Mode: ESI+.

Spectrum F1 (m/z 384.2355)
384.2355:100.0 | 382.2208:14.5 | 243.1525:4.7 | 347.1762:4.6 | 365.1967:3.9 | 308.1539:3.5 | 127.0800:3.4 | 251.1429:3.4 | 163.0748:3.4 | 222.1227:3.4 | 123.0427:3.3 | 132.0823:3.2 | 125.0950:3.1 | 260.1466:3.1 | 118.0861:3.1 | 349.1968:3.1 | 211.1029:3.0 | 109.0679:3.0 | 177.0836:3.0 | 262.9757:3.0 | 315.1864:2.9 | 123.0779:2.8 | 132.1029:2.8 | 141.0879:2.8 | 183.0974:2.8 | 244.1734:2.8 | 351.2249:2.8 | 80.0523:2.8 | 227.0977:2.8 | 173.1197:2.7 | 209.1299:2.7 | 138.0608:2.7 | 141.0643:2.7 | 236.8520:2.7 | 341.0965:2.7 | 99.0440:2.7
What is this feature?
Losses from the precursor: H2O + NH3 to 349.1968. By mass alone: 132.1029 C6H14NO2+, 118.0861 C5H12NO2+. Retention 3.4 min.

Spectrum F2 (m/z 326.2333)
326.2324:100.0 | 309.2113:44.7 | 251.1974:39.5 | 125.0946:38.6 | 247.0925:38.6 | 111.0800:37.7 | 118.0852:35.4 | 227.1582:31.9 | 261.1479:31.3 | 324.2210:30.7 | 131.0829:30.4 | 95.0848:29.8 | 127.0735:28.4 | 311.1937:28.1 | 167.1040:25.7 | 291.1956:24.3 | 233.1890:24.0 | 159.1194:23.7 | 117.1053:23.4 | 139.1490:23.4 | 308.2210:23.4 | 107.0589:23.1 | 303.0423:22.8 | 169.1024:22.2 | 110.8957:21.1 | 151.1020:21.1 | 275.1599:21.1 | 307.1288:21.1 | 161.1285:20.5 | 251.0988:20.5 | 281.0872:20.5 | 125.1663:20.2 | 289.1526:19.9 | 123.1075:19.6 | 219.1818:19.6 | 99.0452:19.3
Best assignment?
Tentative composition C18H32NO4+. Retention 3.4 min.

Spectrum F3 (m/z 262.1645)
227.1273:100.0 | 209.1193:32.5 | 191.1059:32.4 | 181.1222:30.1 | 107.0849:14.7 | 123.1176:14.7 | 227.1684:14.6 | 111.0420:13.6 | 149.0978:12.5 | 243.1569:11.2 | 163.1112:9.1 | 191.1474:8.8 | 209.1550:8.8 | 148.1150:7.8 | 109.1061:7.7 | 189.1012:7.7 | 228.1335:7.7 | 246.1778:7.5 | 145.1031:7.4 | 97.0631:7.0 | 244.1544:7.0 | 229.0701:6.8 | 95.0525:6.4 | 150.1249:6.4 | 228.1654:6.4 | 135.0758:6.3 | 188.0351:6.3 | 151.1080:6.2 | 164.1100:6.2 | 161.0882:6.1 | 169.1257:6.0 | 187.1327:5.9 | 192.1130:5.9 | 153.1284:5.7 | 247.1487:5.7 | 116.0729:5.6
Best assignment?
Tentative composition C12H24NO5+. Confidence 0.87. Retention 3.4 min.
Annotated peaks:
  107.0849 C8H11+
  123.1176 C9H15+
  153.1284 C10H17O+
  163.1112 C11H15O+ (loss of CH9NO4)
  181.1222 C11H17O2+ (loss of CH7NO3)
  187.1327 C10H19O3+ (loss of C2H5NO2)
  191.1059 C12H15O2+ (loss of H9NO3)
  227.1273 C12H19O4+ (loss of H2O + NH3)
  244.1544 C12H22NO4+ (loss of H2O)

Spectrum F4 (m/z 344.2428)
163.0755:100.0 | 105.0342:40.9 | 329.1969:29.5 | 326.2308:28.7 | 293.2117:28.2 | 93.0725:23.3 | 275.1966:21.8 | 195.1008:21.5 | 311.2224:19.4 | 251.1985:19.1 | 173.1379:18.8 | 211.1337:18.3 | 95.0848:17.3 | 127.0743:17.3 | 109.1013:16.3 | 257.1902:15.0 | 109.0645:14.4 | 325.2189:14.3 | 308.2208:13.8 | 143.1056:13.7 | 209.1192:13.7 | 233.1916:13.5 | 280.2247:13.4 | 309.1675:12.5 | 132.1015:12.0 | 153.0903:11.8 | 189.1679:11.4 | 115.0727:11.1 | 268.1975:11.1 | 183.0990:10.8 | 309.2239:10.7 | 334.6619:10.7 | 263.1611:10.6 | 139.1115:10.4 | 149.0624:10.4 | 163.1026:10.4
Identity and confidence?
Composition C18H34NO5+; not identified further. A better scan would help confirm this. Retention 3.4 min.

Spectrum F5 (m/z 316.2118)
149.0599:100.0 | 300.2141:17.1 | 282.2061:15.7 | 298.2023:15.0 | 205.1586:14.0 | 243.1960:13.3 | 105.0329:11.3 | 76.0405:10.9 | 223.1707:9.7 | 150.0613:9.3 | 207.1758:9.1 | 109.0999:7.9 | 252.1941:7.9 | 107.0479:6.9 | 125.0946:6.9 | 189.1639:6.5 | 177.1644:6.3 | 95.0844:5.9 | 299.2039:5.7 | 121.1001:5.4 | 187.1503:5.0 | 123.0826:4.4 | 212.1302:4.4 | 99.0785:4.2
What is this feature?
Tentative composition C16H30NO5+. Confidence 0.87. Retention 3.8 min.
Annotated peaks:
  105.0329 C7H5O+
  149.0599 C9H9O2+
  177.1644 C13H21+
  189.1639 C14H21+
  205.1586 C14H21O+
  223.1707 C14H23O2+ (loss of C2H7NO3)
  243.1960 C14H27O3+ (loss of C2H3NO2)
  298.2023 C16H28NO4+ (loss of H2O)

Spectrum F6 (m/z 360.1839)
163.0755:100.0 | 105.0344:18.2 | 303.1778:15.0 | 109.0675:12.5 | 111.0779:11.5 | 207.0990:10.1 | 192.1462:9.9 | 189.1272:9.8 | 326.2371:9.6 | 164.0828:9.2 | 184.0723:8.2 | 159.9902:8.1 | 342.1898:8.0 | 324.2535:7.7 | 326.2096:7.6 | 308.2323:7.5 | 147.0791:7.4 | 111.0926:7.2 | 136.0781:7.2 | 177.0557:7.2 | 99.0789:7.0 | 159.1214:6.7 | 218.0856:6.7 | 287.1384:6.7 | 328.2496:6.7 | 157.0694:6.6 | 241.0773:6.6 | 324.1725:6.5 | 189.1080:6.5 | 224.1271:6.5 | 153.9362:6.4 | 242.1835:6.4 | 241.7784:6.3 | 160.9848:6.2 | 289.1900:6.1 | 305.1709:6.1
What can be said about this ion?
Composition C20H26NO5+; not identified further. A better scan would help confirm this. Confidence 0.91. Retention 4.0 min.
Annotated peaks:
  105.0344 C7H5O+
  163.0755 C10H11O2+
  177.0557 C10H9O3+
  189.1272 C13H17O+
  224.1271 C12H18NO3+

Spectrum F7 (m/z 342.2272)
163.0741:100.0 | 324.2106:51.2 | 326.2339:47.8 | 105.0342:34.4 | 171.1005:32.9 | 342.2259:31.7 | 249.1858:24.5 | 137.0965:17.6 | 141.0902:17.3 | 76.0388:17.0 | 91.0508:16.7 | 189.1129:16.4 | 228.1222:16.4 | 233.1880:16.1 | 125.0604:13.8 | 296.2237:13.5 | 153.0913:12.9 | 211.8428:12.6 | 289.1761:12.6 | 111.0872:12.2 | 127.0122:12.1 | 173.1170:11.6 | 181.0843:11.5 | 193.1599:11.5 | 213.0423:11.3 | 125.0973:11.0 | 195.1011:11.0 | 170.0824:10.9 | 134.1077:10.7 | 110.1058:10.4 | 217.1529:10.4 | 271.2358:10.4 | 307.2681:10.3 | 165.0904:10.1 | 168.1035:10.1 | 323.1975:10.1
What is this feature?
Tentative composition C18H32NO5+. Retention 4.5 min.

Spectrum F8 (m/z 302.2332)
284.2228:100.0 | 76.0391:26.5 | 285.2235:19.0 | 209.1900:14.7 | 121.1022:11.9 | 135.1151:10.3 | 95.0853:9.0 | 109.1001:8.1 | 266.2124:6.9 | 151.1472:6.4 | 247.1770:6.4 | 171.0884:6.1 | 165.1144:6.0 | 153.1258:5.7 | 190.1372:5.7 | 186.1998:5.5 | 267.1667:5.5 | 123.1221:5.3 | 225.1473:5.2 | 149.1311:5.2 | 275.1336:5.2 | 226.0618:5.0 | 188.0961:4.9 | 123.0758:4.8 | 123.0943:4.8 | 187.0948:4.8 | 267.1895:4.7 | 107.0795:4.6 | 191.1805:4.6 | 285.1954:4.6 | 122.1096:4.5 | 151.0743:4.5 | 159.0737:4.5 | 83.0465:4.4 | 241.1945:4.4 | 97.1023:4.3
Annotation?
[M+H]+ of C16H31NO4; probably 3-hydroxytetradecanoyl glycine, CCCCCCCCCCCC(O)CC(=O)NCC(=O)O or a near isomer. Confidence 0.81. Retention 4.5 min.
Chance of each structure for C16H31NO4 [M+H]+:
  3-hydroxytetradecanoyl glycine, CCCCCCCCCCCC(O)CC(=O)NCC(=O)O: 0.50
  not listed: 0.50
Annotated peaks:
  76.0391 C2H6NO2+
  95.0853 C7H11+
  121.1022 C9H13+
  151.0743 C9H11O2+
  151.1472 C11H19+
  191.1805 C14H23+
  209.1900 C14H25O+ (loss of C2H7NO3)
  225.1473 C13H21O3+ (loss of C3H11NO)
  266.2124 C16H28NO2+ (loss of 2 H2O)
  284.2228 C16H30NO3+ (loss of H2O)

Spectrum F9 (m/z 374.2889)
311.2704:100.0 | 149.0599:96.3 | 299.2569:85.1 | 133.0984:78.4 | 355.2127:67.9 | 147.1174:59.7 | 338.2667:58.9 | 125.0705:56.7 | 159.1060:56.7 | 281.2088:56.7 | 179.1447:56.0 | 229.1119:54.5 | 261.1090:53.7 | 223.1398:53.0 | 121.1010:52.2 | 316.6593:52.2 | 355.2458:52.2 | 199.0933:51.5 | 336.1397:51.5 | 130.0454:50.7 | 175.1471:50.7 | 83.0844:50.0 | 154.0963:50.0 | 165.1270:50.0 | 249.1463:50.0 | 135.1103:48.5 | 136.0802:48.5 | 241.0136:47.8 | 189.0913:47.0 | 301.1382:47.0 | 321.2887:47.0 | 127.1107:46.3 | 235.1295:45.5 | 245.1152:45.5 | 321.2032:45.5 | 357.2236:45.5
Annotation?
Tentative composition C20H40NO5+. A better scan would help confirm this. Much of the strong signal is not assigned to this ion. Retention 5.0 min.

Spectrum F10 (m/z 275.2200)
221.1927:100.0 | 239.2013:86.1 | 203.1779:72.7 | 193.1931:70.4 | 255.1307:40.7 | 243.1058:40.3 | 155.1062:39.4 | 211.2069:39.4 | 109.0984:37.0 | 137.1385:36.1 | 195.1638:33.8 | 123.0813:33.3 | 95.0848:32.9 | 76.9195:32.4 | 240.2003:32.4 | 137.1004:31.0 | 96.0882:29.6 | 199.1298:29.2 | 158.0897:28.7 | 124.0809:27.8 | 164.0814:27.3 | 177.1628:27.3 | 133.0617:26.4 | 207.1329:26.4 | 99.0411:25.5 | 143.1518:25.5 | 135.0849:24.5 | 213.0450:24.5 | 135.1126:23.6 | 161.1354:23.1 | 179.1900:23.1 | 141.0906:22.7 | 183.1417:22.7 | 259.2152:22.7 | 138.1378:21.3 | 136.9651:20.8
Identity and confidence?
No confident match or formula. Retention 5.1 min.

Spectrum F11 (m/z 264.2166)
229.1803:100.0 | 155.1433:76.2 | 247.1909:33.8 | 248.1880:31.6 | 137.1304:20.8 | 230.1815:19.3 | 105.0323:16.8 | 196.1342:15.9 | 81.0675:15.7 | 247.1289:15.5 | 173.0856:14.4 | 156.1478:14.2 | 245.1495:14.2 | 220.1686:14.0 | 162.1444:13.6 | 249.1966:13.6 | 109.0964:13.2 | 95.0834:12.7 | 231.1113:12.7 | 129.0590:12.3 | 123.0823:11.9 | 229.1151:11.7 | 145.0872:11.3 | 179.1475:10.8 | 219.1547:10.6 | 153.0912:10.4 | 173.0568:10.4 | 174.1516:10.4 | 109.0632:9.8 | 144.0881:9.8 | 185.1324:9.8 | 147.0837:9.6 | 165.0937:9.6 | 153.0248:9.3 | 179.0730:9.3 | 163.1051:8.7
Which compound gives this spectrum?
A weak lead: MG 10:0, C13H26O4, [M+NH4]+. Retention 5.1 min.

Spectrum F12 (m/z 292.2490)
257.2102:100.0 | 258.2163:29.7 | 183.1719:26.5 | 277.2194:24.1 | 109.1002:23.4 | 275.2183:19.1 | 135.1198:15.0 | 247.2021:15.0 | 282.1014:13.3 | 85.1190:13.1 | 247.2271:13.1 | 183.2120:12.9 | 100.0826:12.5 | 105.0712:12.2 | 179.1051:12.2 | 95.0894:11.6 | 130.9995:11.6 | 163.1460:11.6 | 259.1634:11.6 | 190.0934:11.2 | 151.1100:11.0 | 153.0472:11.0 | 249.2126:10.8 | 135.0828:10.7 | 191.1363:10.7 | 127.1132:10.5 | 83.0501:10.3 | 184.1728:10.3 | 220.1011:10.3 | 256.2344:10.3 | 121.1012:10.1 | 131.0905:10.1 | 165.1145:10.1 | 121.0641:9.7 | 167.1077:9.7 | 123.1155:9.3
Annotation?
A weak lead: MG 12:0, C15H30O4, [M+NH4]+. Much of the strong signal is not assigned to this ion. Retention 5.9 min.

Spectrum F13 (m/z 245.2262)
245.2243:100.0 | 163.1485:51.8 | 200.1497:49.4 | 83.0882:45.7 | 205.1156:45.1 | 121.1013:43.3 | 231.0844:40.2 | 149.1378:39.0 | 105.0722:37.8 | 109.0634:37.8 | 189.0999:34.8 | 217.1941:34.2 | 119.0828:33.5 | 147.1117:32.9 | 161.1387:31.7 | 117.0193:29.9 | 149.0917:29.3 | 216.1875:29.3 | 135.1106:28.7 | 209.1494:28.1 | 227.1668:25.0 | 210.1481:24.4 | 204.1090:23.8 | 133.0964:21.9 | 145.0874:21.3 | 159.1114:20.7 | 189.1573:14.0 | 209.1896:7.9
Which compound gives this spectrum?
Losses from the precursor: C2H4 to 217.1941. By mass alone: 163.1485 C12H19+, 121.1013 C9H13+. Retention 6.3 min.

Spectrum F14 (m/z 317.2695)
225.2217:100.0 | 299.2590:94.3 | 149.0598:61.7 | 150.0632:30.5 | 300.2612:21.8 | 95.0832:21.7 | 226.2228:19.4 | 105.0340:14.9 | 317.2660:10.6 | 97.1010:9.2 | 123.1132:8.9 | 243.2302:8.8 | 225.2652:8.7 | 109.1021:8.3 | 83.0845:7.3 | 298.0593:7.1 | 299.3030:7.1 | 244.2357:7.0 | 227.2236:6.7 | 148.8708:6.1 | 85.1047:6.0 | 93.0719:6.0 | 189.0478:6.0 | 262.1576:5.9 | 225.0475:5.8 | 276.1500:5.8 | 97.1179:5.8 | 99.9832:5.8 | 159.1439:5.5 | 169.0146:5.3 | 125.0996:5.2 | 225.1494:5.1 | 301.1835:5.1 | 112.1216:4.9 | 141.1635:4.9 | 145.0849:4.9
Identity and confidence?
A weak lead: MG 15:0, C18H36O4, [M+H]+. Confidence 0.54. Retention 7.0 min.
Annotated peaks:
  83.0845 C6H11+
  97.1010 C7H13+
  109.1021 C8H13+
  141.1635 C10H21+
  145.0849 C7H13O3+
  225.2217 C15H29O+ (loss of C3H8O3)
  299.2590 C18H35O3+ (loss of H2O)
  317.2660 C18H37O4+ precursor

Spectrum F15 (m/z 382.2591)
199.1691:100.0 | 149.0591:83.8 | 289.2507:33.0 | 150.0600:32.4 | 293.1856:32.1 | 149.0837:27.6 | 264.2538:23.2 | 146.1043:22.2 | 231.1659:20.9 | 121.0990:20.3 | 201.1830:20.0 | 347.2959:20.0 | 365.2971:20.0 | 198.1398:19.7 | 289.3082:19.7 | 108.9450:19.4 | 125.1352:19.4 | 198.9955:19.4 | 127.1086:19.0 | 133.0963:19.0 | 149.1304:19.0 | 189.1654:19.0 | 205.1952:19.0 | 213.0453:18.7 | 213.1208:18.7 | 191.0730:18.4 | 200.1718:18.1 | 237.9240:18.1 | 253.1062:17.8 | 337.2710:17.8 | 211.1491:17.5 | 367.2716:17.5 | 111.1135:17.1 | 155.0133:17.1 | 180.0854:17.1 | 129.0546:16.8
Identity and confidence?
Tentative composition C21H36NO5+. Retention 7.3 min.

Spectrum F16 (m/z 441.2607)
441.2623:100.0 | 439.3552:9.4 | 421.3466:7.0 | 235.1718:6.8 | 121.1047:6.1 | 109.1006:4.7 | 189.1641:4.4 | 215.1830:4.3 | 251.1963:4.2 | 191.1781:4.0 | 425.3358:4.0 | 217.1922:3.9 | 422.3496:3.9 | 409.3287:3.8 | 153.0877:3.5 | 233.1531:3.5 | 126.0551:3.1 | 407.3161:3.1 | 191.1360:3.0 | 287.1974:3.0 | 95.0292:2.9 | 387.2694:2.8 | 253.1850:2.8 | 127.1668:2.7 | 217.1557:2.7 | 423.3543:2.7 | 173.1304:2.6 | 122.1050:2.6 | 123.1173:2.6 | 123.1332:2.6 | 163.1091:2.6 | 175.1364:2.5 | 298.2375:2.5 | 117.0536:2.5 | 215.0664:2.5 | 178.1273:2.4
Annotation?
Tentative composition C25H38NaO5+. Another ion of the same compound would help confirm this. Retention 8.0 min.

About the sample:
Sample origin: Homo sapiens
Mass spectrometer: maXis
Preparation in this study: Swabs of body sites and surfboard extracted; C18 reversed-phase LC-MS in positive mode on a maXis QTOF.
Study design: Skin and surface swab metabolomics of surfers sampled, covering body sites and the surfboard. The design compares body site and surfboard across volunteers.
Run details: method: C18 reversed phase, positive mode, maXis; material: skin swab: Ear
Project: Surferbiome Ireland
